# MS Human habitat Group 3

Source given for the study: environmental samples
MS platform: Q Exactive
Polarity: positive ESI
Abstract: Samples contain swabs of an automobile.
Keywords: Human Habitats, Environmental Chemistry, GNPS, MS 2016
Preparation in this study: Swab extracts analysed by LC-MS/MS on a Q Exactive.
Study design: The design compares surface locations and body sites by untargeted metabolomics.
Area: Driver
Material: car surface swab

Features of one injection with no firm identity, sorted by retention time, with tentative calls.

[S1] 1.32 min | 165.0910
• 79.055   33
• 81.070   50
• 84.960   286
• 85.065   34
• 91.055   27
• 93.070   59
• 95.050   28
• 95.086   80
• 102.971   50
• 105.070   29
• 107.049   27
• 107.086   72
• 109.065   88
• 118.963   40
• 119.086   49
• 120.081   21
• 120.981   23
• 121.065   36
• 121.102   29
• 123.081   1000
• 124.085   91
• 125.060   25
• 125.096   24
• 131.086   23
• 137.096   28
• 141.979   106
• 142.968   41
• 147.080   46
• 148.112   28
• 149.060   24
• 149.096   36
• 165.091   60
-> Ion C10H13O2+, likely [M+H]+ of C10H12O2; structure open. (p = 0.83).
Peak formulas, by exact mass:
- 81.070 C6H9+
- 93.070 C7H9+
- 95.086 C7H11+
- 107.086 C8H11+
- 109.065 C7H9O+
- 119.086 C9H11+
- 123.081 C8H11O+
- 147.080 C10H11O+
- 165.091 C10H13O2+ (precursor)

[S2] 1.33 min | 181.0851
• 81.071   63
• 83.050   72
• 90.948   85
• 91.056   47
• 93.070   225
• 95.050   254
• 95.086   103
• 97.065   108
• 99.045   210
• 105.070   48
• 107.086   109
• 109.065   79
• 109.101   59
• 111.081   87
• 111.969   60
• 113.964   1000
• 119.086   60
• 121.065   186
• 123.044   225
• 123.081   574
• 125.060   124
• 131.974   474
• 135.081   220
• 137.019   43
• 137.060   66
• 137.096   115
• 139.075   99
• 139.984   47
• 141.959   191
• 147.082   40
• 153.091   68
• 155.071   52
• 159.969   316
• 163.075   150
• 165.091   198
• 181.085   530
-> Tentative composition C10H13O3+. (p = 0.67).
Peak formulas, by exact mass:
- 81.071 C6H9+
- 83.050 C5H7O+
- 93.070 C7H9+
- 95.050 C6H7O+
- 95.086 C7H11+
- 97.065 C6H9O+
- 99.045 C5H7O2+
- 105.070 C8H9+
- 107.086 C8H11+
- 109.065 C7H9O+
- 109.101 C8H13+
- 111.081 C7H11O+
- 119.086 C9H11+
- 121.065 C8H9O+
- 123.044 C7H7O2+
- 123.081 C8H11O+
- 125.060 C7H9O2+
- 135.081 C9H11O+
- 137.060 C8H9O2+
- 137.096 C9H13O+
- 139.075 C8H11O2+
- 153.091 C9H13O2+
- 155.071 C8H11O3+
- 163.075 C10H11O2+
- 181.085 C10H13O3+ (precursor)

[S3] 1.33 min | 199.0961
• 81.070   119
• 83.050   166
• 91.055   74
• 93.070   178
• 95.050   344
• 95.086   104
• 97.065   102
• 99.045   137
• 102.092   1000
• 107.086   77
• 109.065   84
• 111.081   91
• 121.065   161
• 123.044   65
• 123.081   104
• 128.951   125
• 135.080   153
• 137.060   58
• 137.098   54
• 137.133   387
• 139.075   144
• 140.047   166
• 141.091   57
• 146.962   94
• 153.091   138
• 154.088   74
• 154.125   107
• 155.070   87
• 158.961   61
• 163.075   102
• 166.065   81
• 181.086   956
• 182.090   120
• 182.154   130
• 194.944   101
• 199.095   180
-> Ion C10H15O4+, likely [M+H]+ of C10H14O4; structure open. (p = 0.92).
Peak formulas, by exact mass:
- 81.070 C6H9+
- 83.050 C5H7O+
- 91.055 C7H7+
- 93.070 C7H9+
- 95.050 C6H7O+
- 95.086 C7H11+
- 97.065 C6H9O+
- 99.045 C5H7O2+
- 107.086 C8H11+
- 109.065 C7H9O+
- 111.081 C7H11O+
- 121.065 C8H9O+
- 123.044 C7H7O2+
- 123.081 C8H11O+
- 135.080 C9H11O+
- 137.060 C8H9O2+
- 139.075 C8H11O2+
- 140.047 C7H8O3+•
- 141.091 C8H13O2+
- 153.091 C9H13O2+
- 155.070 C8H11O3+
- 163.075 C10H11O2+
- 181.086 C10H13O3+
- 199.095 C10H15O4+ (precursor)

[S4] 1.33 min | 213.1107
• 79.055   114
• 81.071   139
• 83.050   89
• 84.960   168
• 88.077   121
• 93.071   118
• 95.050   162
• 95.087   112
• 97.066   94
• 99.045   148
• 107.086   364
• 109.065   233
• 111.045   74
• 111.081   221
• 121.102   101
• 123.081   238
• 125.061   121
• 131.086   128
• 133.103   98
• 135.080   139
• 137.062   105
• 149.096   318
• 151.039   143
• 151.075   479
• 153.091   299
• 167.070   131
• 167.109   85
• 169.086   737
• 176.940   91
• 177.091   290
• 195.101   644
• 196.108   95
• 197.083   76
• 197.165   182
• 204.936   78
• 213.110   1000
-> Tentative composition C9H18NaO4+. The call may need more than this one scan.

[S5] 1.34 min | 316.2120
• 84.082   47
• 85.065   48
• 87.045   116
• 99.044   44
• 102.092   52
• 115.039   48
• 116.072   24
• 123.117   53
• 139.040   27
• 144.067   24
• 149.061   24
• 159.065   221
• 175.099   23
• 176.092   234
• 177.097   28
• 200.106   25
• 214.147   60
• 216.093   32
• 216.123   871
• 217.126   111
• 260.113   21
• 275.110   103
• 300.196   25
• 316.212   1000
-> Tentatively COC(=O)CCC(=O)OCCN1C(C)(C)CC(O)CC1(C)C (C16H29NO5, [M+H]+). (p = 0.63).
Possible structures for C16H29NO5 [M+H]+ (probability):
- COC(=O)CCC(=O)OCCN1C(C)(C)CC(O)CC1(C)C: 0.63
- C=C(CC(=O)OC)OOCCN1C(C)(C)CC(O)CC1(C)C: 0.06
- COC(=O)CCC(=O)OCCN1C(C)(C)CCC(O)C1(C)C: 0.03
- other: 0.28
Peak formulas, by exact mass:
- 85.065 C5H9O+
- 87.045 C4H7O2+
- 99.044 C5H7O2+
- 102.092 C5H12NO+
- 115.039 C5H7O3+
- 123.117 C9H15+
- 159.065 C7H11O4+
- 176.092 C7H14NO4+
- 216.123 C10H18NO4+
- 316.212 C16H30NO5+ (precursor)

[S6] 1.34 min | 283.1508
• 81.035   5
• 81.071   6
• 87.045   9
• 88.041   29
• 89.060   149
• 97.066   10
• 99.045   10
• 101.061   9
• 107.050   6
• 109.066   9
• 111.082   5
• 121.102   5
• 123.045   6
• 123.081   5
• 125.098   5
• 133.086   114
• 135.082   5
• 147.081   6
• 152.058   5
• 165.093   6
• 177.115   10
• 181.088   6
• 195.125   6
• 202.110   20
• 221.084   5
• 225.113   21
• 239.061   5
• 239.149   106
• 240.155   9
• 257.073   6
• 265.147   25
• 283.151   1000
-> Tentative composition C13H24NaO5+. This scan alone may not settle the call. (p = 0.71).
Peak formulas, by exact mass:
- 89.060 C4H9O2+
- 97.066 C6H9O+
- 109.066 C7H9O+
- 123.045 C7H7O2+
- 133.086 C6H13O3+
- 147.081 C10H11O+
- 283.151 C13H24NaO5+ (precursor)

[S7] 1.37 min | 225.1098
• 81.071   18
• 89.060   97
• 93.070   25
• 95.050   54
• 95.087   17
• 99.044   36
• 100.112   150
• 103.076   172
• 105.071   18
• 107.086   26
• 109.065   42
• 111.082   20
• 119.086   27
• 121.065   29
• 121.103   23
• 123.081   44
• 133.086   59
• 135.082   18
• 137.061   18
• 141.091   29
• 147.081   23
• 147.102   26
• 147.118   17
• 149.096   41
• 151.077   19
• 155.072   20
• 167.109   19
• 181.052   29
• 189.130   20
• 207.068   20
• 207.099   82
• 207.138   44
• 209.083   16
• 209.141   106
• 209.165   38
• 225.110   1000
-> Ion C10H18NaO4+, likely [M+Na]+ of C10H18O4; structure open. (p = 0.76).
Peak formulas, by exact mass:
- 89.060 C4H9O2+
- 93.070 C7H9+
- 95.050 C6H7O+
- 99.044 C5H7O2+
- 103.076 C5H11O2+
- 107.086 C8H11+
- 109.065 C7H9O+
- 119.086 C9H11+
- 121.065 C8H9O+
- 123.081 C8H11O+
- 133.086 C6H13O3+
- 141.091 C8H13O2+
- 147.081 C10H11O+
- 147.102 C7H15O3+
- 149.096 C10H13O+
- 207.099 C10H16NaO3+
- 225.110 C10H18NaO4+ (precursor)

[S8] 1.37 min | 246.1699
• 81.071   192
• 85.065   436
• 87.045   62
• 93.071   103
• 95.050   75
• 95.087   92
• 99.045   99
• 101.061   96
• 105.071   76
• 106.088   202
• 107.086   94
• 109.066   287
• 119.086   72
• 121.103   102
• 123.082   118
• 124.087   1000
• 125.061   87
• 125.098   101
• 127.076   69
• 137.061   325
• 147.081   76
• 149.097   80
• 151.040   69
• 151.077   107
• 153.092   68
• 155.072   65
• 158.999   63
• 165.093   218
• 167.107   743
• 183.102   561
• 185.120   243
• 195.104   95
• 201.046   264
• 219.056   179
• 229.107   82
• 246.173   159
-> Tentative composition C12H24NO4+.

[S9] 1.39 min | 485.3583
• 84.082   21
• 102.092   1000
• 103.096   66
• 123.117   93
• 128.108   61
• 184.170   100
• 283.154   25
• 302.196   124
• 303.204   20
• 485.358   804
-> [M+H]+ of C26H48N2O6, probably CC1(C)CC(OC(=O)CCC(=O)OC2CC(C)(C)N(CCO)C(C)(C)C2)CC(C)(C)N1CCO. Likely class: Piperidines. (p = 0.72).
Possible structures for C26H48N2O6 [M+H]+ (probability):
- CC1(C)CC(OC(=O)CCC(=O)OC2CC(C)(C)N(CCO)C(C)(C)C2)CC(C)(C)N1CCO: 0.72
- CCON1C(C)(C)CC(OC(=O)CCC(=O)OC2CC(C)(C)N(OCC)C(C)(C)C2)CC1(C)C: 0.04
- other: 0.24
Peak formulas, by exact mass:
- 102.092 C5H12NO+
- 123.117 C9H15+
- 184.170 C11H22NO+ (*C1CC(C)(C)N(CCO)C(C)(C)C1)
- 302.196 C15H28NO5+ (*OC(=O)CCC(=O)OC1CC(C)(C)N(CCO)C(C)(C)C1)
- 485.358 C26H49N2O6+ (precursor)

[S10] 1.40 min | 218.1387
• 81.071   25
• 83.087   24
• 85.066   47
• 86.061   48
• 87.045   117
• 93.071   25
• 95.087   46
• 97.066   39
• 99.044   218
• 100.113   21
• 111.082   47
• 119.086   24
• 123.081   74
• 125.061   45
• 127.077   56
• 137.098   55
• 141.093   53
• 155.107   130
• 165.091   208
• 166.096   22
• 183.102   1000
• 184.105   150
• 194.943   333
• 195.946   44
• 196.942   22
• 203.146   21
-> Ion C10H20NO4+, likely [M+NH4]+ of C10H16O4; structure open. This scan alone may not settle the call. (p = 0.92).
Possible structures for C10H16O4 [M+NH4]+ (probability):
- 6,9-dioxo-decanoic acid, CC(=O)CCC(=O)CCCCC(=O)O: 0.21
- other: 0.79
Peak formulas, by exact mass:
- 87.045 C4H7O2+
- 99.044 C5H7O2+
- 123.081 C8H11O+
- 155.107 C9H15O2+
- 165.091 C10H13O2+
- 183.102 C10H15O3+

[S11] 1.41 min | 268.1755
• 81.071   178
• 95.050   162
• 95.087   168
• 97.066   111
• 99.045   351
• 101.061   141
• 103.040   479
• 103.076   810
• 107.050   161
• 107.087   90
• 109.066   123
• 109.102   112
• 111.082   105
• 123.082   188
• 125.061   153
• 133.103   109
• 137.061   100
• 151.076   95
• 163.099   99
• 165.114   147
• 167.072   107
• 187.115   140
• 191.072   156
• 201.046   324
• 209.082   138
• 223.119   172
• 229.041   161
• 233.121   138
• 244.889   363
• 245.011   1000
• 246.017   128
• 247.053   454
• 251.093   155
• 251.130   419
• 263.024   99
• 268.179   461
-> Tentative composition C11H26NO6+. This scan alone may not settle the call.

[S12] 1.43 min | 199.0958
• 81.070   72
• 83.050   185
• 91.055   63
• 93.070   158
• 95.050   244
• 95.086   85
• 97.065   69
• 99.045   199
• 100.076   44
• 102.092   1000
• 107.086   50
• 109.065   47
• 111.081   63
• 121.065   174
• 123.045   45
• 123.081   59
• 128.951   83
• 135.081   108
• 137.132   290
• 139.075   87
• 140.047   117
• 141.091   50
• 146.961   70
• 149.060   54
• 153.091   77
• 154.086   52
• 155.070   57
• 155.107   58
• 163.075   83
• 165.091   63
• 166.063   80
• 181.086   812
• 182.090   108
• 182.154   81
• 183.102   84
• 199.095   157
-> Ion C10H15O4+, likely [M+H]+ of C10H14O4; structure open. (p = 0.91).
Peak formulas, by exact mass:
- 81.070 C6H9+
- 83.050 C5H7O+
- 91.055 C7H7+
- 93.070 C7H9+
- 95.050 C6H7O+
- 95.086 C7H11+
- 97.065 C6H9O+
- 99.045 C5H7O2+
- 107.086 C8H11+
- 109.065 C7H9O+
- 111.081 C7H11O+
- 121.065 C8H9O+
- 123.045 C7H7O2+
- 123.081 C8H11O+
- 135.081 C9H11O+
- 139.075 C8H11O2+
- 140.047 C7H8O3+•
- 141.091 C8H13O2+
- 149.060 C9H9O2+
- 153.091 C9H13O2+
- 155.070 C8H11O3+
- 155.107 C9H15O2+
- 163.075 C10H11O2+
- 181.086 C10H13O3+
- 199.095 C10H15O4+ (precursor)

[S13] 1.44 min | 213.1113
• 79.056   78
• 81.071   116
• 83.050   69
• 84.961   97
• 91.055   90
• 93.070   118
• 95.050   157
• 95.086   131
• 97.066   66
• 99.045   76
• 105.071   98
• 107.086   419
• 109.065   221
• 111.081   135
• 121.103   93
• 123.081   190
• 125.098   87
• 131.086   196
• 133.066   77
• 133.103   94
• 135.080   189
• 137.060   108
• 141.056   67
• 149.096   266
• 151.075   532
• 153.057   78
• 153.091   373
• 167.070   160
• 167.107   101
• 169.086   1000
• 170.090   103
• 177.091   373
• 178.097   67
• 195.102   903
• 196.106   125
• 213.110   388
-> Ion C11H17O4+, likely [M+H]+ of C11H16O4; structure open. This scan alone may not settle the call. (p = 0.85).
Possible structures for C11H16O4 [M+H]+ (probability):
- Piterrione D, CC(=O)CCC1=C(CC(C)O)C(=O)OC1: 0.11
- 6,7-dihydroxy-2-propyl-2,4-octadien-4-olide, CCCC1=CC(=CC(O)C(C)O)OC1=O: 0.03
- other: 0.86
Peak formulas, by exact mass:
- 81.071 C6H9+
- 93.070 C7H9+
- 95.050 C6H7O+
- 95.086 C7H11+
- 107.086 C8H11+
- 109.065 C7H9O+
- 111.081 C7H11O+
- 123.081 C8H11O+
- 131.086 C10H11+
- 135.080 C9H11O+
- 137.060 C8H9O2+
- 149.096 C10H13O+
- 151.075 C9H11O2+
- 153.091 C9H13O2+
- 167.070 C9H11O3+
- 167.107 C10H15O2+
- 169.086 C9H13O3+
- 177.091 C11H13O2+
- 195.102 C11H15O3+
- 213.110 C11H17O4+ (precursor)

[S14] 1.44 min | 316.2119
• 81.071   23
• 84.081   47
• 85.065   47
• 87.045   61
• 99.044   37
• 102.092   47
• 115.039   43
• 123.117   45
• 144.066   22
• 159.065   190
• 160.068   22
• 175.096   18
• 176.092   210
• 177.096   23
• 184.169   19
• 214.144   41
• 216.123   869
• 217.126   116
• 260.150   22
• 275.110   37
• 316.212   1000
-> Tentatively COC(=O)CCC(=O)OCCN1C(C)(C)CC(O)CC1(C)C (C16H29NO5, [M+H]+). (p = 0.64).
Possible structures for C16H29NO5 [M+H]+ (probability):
- COC(=O)CCC(=O)OCCN1C(C)(C)CC(O)CC1(C)C: 0.64
- C=C(CC(=O)OC)OOCCN1C(C)(C)CC(O)CC1(C)C: 0.06
- COC(=O)CCC(=O)OCCN1C(C)(C)CCC(O)C1(C)C: 0.03
- other: 0.27
Peak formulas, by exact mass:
- 84.081 C5H10N+
- 85.065 C5H9O+
- 87.045 C4H7O2+
- 99.044 C5H7O2+
- 102.092 C5H12NO+
- 115.039 C5H7O3+
- 123.117 C9H15+
- 159.065 C7H11O4+
- 176.092 C7H14NO4+
- 214.144 C11H20NO3+
- 216.123 C10H18NO4+
- 316.212 C16H30NO5+ (precursor)

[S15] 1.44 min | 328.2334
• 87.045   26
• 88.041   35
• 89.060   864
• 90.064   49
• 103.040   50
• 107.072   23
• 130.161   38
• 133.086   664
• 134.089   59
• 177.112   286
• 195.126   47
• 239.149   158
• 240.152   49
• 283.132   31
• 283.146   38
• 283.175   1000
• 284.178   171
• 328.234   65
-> Tentatively CCOCCOCCOCCOCCOCCOCCO (C14H30O7, [M+NH4]+). Likely class: Organooxygen compounds. (p = 0.62).
Possible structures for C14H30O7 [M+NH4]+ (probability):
- CCOCCOCCOCCOCCOCCOCCO: 0.62
- other: 0.38
Peak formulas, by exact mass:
- 89.060 C4H9O2+
- 133.086 C6H13O3+
- 177.112 C8H17O4+
- 239.149 C10H23O6+
- 283.175 C12H27O7+
- 328.234 C14H34NO7+ (precursor)

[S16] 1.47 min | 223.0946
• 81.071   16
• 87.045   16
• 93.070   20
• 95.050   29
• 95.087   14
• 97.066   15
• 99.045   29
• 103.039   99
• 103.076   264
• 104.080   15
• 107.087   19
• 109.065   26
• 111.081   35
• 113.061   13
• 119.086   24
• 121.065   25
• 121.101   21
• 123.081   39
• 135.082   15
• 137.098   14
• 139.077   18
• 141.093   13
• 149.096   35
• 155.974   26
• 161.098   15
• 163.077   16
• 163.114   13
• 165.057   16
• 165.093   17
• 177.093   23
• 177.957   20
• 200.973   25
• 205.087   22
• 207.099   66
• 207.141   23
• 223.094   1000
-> Tentative composition C10H16NaO4+. This scan alone may not settle the call. (p = 0.75).
Peak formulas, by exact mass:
- 93.070 C7H9+
- 95.050 C6H7O+
- 99.045 C5H7O2+
- 103.039 C4H7O3+
- 103.076 C5H11O2+
- 109.065 C7H9O+
- 111.081 C7H11O+
- 119.086 C9H11+
- 121.065 C8H9O+
- 121.101 C9H13+
- 123.081 C8H11O+
- 149.096 C10H13O+
- 223.094 C10H16NaO4+ (precursor)
